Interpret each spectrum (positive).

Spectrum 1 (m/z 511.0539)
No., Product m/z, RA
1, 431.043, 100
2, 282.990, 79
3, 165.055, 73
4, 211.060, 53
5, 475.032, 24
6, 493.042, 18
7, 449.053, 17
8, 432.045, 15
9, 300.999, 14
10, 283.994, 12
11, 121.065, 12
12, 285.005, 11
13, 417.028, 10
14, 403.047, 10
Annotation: Losses from the precursor: 2 H2O to 475.032. By mass alone: 121.065 C8H9O+. RT = 49 s

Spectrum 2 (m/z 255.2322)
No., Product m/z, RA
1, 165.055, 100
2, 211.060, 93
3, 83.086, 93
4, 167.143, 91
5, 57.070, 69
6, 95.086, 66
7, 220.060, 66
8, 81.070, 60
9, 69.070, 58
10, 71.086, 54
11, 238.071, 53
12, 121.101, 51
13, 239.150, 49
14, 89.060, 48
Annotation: Composition C16H31O2+; not identified further. Confidence 1.00. RT = 49 s.
Peak formulas, by exact mass: 57.070: C4H9+ (C12H22O2 lost); 69.070: C5H9+ (C11H22O2 lost); 71.086: C5H11+ (C11H20O2 lost); 81.070: C6H9+ (C10H22O2 lost); 83.086: C6H11+ (C10H20O2 lost); 95.086: C7H11+ (C9H20O2 lost); 121.101: C9H13+ (C7H18O2 lost); 167.143: C11H19O+ (C5H12O lost)

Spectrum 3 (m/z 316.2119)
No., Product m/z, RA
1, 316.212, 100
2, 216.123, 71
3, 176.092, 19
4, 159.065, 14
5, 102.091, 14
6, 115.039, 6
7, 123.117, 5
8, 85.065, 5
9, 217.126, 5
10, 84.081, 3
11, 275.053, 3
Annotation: Tentatively COC(=O)CCC(=O)OCCN1C(C)(C)CC(O)CC1(C)C (C16H29NO5, [M+H]+). Confidence 0.65. RT = 50 s.
Structure candidates for C16H29NO5 [M+H]+, most likely first: COC(=O)CCC(=O)OCCN1C(C)(C)CC(O)CC1(C)C: 65%; C=C(CC(=O)OC)OOCCN1C(C)(C)CC(O)CC1(C)C: 6%; COC(=O)CCC(=O)OCCN1C(C)(C)CCC(O)C1(C)C: 3%; other: 26%
Peak formulas, by exact mass: 84.081: C5H10N+; 85.065: C5H9O+; 102.091: C5H12NO+; 115.039: C5H7O3+; 123.117: C9H15+ (C7H15NO5 lost); 159.065: C7H11O4+ (C9H19NO lost); 176.092: C7H14NO4+ (C9H16O lost); 216.123: C10H18NO4+ (C6H12O lost); 316.212: C16H30NO5+ precursor

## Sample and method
Source: Alternaria
Acquired on: Q Exactive
Method: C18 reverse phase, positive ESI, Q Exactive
Material: fungal culture extract
Extract: ethyl acetate
Time: 3 weeks
Dataset: Chemical and Genetic Fungal Diversity
